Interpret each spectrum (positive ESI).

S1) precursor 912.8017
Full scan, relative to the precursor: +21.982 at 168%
79.055: 7 "C6H7+" / 81.071: 21 "C6H9+" / 83.087: 11 "C6H11+" / 93.071: 6 "C7H9+" / 95.086: 22 "C7H11+" / 97.102: 7 "C7H13+" / 107.087: 7 "C8H11+" / 109.102: 13 "C8H13+" / 111.118: 6 "C8H15+" / 119.087: 5 "C9H11+" / 121.102: 10 "C9H13+" / 123.118: 7 "C9H15+" / 133.102: 6 "C10H13+" / 135.118: 10 "C10H15+" / 163.113: 5 "C11H15O+" / 247.207: 5 "C17H27O+" / 262.254: 100 / 264.269: 47 / 265.253: 8 / 275.202: 64 "C18H27O2+" / 303.234: 14 "C20H31O2+" / 313.276: 5 "C19H37O3+" / 331.227: 15 / 364.359: 6 "C24H46NO+" / 575.502: 14 / 577.523: 13 "C37H69O4+" / 584.578: 23 / 586.593: 8 / 601.520: 6 / 603.538: 46 "C39H71O4+" / 613.486: 54 "C39H65O5+" / 615.508: 8 / 639.500: 10 / 877.768: 9 / 895.747: 14 / 912.809: 8 "C58H106NO6+ precursor"
Result: Ion formula probably C58H106NO6+. A better scan would help confirm this. Eluted at 16.3 min. CE 25.

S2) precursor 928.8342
81.071: 10 "C6H9+" / 88.113: 100 / 93.071: 5 "C7H9+" / 95.087: 11 "C7H11+" / 102.129: 50 / 109.102: 6 "C8H13+" / 121.103: 5 "C9H13+" / 135.119: 5 "C10H15+" / 232.175: 11 / 574.496: 5 / 595.472: 6 / 596.476: 9 / 601.522: 5 "C39H69O4+" / 602.525: 7 / 622.489: 11 / 623.503: 14 / 624.508: 25 / 625.526: 6 / 626.522: 12 / 645.486: 12 / 646.492: 19 / 647.506: 15 / 648.507: 29 / 650.521: 9 / 652.543: 6 / 673.517: 5 / 674.522: 12
Result: Ion formula probably C59H110NO6+. A better scan would help confirm this. The spectrum may be mixed. Eluted at 16.3 min. CE 25.

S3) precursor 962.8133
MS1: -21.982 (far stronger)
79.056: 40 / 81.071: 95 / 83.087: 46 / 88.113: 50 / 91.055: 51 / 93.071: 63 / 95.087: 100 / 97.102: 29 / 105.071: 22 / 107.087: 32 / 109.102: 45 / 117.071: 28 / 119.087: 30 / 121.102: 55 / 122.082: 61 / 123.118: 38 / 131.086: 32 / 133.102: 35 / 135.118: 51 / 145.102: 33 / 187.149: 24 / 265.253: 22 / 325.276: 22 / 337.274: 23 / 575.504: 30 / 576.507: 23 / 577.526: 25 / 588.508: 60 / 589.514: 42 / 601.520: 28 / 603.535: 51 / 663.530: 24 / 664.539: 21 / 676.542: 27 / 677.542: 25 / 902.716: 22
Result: Ion formula probably C62H106NO6+. The selected precursor is its M+2 isotope peak. Eluted at 16.3 min. CE 25.

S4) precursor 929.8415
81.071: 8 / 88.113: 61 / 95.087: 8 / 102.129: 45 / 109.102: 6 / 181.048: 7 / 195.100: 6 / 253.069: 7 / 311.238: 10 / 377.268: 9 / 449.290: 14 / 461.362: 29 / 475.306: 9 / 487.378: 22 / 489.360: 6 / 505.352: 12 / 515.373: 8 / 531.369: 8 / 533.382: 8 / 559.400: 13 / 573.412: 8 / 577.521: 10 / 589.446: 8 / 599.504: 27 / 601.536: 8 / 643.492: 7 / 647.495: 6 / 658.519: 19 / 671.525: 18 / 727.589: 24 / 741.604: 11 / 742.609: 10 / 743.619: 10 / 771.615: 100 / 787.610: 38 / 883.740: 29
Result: Ion formula probably C59H110NO6+. The selected precursor is its M+1 isotope peak. The spectrum may be mixed. Eluted at 16.3 min. CE 25.

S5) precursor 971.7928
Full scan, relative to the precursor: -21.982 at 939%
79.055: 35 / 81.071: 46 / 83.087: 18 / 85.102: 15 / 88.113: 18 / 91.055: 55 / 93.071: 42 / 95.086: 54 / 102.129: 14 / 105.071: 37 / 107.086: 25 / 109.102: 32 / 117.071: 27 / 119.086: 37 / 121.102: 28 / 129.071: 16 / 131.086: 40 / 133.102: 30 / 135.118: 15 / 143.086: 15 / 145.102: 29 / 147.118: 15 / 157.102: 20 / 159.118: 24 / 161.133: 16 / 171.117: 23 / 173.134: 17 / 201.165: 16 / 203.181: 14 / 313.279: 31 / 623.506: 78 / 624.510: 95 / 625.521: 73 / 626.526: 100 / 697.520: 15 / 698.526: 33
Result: The ion is C63H104NO6+. Likely class: Glycerolipids. The selected precursor is its M+1 isotope peak. Eluted at 16.3 min. CE 25.

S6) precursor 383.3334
81.071: 4 "C6H9+" / 83.086: 1 "C6H11+" / 95.087: 1 "C7H11+" / 97.102: 1 "C7H13+" / 109.102: 1 "C8H13+" / 135.118: 1 "C10H15+" / 157.102: 1 "C12H13+" / 163.149: 1 "C12H19+" / 247.244: 1 "C18H31+" / 365.322: 1 / 383.332: 100 "C27H43O+ precursor"
Result: Tentatively 3,5-cholestadien-7-one, CC(C)CCCC(C)C1CCC2C3C(=O)C=C4C=CCCC4(C)C3CCC12C (C27H42O, [M+H]+). Likely class: Steroids and steroid derivatives. Eluted at 16.3 min. CE 25.
Candidates, with the chance of each: 3,5-cholestadien-7-one, CC(C)CCCC(C)C1CCC2C3C(=O)C=C4C=CCCC4(C)C3CCC12C as [M+H]+, p=51% | CC(C)CCCC(C)C1CCC2C3=CC=C4CC(=O)CCC4(C)C3CCC21C as [M+H]+, p=13% | 7-Oxocholesterol, CC(C)CCCC(C)C1CCC2C3C(=O)C=C4CC(O)CCC4(C)C3CCC12C as [M+H-H2O]+, p=4% | CC(C)CCCC(C)C1CCC2C3C(C=O)=C4C=CCCC4(C)C3CCC12C as [M+H]+, p=4% | none of these, p=28%

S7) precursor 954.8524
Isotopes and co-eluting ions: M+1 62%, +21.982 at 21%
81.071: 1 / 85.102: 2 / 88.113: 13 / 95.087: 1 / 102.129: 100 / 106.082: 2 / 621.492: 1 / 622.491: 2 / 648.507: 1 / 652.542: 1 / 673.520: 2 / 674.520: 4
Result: Ion formula probably C61H112NO6+. Eluted at 16.3 min. CE 25.

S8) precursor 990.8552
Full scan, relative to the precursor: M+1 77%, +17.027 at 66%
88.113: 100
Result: Ion formula probably C64H112NO6+. Likely class: Glycerolipids. A better scan would help confirm this. Eluted at 16.3 min. CE 25.

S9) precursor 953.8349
75.101: 21 / 79.055: 21 "C6H7+" / 81.071: 54 "C6H9+" / 83.086: 24 "C6H11+" / 88.113: 38 "C5H14N+" / 91.055: 22 "C7H7+" / 93.071: 28 "C7H9+" / 95.086: 56 "C7H11+" / 102.129: 37 "C6H16N+" / 105.969: 100 / 105.978: 22 "CNO5+" / 107.086: 22 "C8H11+" / 109.102: 44 "C8H13+" / 121.102: 30 "C9H13+" / 135.118: 20 "C10H15+" / 333.153: 52 / 351.230: 28 "C19H31N2O4+" / 352.233: 22 / 573.492: 27 "C37H65O4+" / 575.507: 72 / 597.489: 45 "C34H65N2O6+" / 602.524: 32 / 603.531: 37 / 623.502: 32 "C36H67N2O6+" / 624.500: 59 / 625.497: 58 "C39H65N2O4+" / 647.505: 28 "C38H67N2O6+" / 648.506: 68 / 649.511: 84 / 669.490: 20 / 670.492: 59 / 671.496: 75 / 672.510: 37 "C40H68N2O6+•" / 673.514: 48 / 696.509: 29 / 697.510: 42
Result: The ion is C60H109N2O6+. Another ion of the same compound would help confirm this. The spectrum may be mixed. Eluted at 16.3 min. CE 25.

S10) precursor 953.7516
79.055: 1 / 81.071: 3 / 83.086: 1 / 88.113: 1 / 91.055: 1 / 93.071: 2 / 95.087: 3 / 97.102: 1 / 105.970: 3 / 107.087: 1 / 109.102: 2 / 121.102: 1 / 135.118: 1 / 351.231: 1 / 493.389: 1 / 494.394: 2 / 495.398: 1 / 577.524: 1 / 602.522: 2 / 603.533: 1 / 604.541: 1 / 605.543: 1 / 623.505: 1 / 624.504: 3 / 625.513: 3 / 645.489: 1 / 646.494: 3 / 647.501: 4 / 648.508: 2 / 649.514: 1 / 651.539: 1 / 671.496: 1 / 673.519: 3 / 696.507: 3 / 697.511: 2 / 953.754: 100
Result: Ion formula probably C61H100NaO6+. The selected precursor is its M+2 isotope peak. The spectrum may be mixed. Eluted at 16.3 min. CE 25.

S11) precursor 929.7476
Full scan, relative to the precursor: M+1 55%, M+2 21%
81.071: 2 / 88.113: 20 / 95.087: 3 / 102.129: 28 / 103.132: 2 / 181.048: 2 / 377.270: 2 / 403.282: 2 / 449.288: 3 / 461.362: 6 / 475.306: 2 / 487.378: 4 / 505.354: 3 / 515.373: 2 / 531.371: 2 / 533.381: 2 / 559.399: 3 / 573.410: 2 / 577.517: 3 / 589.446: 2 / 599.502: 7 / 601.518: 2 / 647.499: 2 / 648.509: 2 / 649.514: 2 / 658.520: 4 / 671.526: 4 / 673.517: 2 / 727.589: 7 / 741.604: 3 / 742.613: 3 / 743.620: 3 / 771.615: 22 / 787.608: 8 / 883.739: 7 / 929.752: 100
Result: Ion formula probably C59H100NaO6+. The selected precursor is its M+2 isotope peak. Eluted at 16.3 min. CE 25.

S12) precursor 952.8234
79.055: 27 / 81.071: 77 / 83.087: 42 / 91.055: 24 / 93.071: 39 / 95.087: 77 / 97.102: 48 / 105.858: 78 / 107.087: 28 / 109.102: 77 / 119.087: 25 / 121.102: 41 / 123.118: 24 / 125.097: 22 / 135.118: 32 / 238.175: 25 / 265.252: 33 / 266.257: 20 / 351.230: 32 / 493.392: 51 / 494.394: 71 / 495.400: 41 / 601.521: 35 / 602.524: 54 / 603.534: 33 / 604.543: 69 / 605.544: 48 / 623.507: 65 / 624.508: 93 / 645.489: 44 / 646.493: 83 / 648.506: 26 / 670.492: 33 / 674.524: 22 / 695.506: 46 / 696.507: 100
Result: Ion formula probably C61H108NO6+. The selected precursor is its M+2 isotope peak. The spectrum may be mixed. Eluted at 16.3 min. CE 25.

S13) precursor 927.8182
79.055: 14 "C6H7+" / 81.071: 46 "C6H9+" / 83.087: 24 "C6H11+" / 93.071: 18 "C7H9+" / 95.086: 43 "C7H11+" / 97.102: 23 "C7H13+" / 103.079: 81 / 103.088: 17 "C4H11N2O+" / 109.102: 41 "C8H13+" / 121.102: 23 "C9H13+" / 123.117: 17 "C9H15+" / 135.118: 17 "C10H15+" / 231.923: 28 / 265.252: 13 / 468.381: 14 / 469.380: 13 / 494.395: 13 "C37H50+•" / 573.493: 21 "C37H65O4+" / 577.523: 14 "C37H69O4+" / 578.528: 26 / 579.526: 27 / 580.529: 19 / 595.472: 45 "C34H63N2O6+" / 597.489: 15 "C34H65N2O6+" / 599.502: 22 "C34H67N2O6+" / 601.520: 37 "C34H69N2O6+" / 621.490: 30 "C36H65N2O6+" / 623.504: 87 "C36H67N2O6+" / 625.523: 39 / 627.536: 15 "C36H71N2O6+" / 645.487: 78 "C38H65N2O6+" / 647.504: 100 "C38H67N2O6+" / 649.516: 26 / 651.543: 27 / 671.502: 19 / 673.520: 56 "C40H69N2O6+"
Result: Ion formula probably C58H107N2O6+. Another ion of the same compound would help confirm this. The spectrum may be mixed. Eluted at 16.3 min. CE 25.

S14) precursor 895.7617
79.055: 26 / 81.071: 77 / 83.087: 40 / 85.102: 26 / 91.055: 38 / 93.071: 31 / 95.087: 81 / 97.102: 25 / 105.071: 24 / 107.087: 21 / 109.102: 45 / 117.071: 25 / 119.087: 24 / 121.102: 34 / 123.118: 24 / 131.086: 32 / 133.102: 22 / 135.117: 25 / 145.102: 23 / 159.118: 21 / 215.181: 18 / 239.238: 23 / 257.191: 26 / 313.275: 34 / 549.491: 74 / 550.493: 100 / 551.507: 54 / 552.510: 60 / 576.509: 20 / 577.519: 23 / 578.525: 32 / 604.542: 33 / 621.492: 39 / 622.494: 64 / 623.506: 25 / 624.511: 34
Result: The ion is C57H100NO6+. Likely class: Glycerolipids. The selected precursor is its M+1 isotope peak. Eluted at 16.3 min. CE 25.

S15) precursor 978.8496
79.055: 10 "C6H7+" / 81.071: 22 "C6H9+" / 83.086: 10 "C6H11+" / 88.113: 67 / 91.055: 13 "C7H7+" / 93.071: 12 "C7H9+" / 95.087: 22 "C7H11+" / 102.129: 100 / 107.086: 11 "C8H11+" / 109.102: 11 "C8H13+" / 121.102: 12 "C9H13+" / 131.087: 8 "C10H11+" / 135.118: 8 "C10H15+" / 228.201: 8 / 351.232: 21 / 352.236: 12 / 603.539: 9 "C39H71O4+" / 627.543: 18 "C41H71O4+" / 628.537: 29 "C40H70NO4+" / 649.520: 42 / 650.521: 81 "C42H68NO4+" / 671.504: 29 / 672.509: 61 / 674.529: 19 / 695.506: 26 / 696.508: 53 / 722.519: 11
Result: The ion is C63H112NO6+. Likely class: Glycerolipids. A better scan would help confirm this. The spectrum may be mixed. Eluted at 16.3 min. CE 25.

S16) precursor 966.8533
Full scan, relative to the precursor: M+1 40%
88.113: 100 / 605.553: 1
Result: Ion formula probably C62H112NO6+. Eluted at 16.3 min. CE 25.

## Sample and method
Mass spectrometer: Thermo Q Exactive Plus Orbitrap
Run type: pooled QC
Method: positive mode, reversed phase C18
Sample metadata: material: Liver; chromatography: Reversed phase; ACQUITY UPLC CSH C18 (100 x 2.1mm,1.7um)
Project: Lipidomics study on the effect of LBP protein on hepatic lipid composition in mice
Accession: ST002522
